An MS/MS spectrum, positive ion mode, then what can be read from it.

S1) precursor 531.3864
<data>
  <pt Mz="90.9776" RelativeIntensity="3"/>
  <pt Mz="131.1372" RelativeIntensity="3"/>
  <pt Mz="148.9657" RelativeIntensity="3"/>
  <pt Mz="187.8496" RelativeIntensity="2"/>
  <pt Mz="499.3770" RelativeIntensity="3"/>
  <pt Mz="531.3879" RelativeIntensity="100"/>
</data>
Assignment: The ion is C27H56NaO8+. Another ion of the same compound would help confirm this. RT 12.1 min.

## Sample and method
Source given for the study: environmental samples
Instrument: Q Exactive
Study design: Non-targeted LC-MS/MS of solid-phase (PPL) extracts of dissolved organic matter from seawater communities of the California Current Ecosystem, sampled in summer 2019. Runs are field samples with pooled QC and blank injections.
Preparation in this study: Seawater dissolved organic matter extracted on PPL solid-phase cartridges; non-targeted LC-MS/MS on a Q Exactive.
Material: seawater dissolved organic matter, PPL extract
Extract: PPL solid-phase extraction
Setting: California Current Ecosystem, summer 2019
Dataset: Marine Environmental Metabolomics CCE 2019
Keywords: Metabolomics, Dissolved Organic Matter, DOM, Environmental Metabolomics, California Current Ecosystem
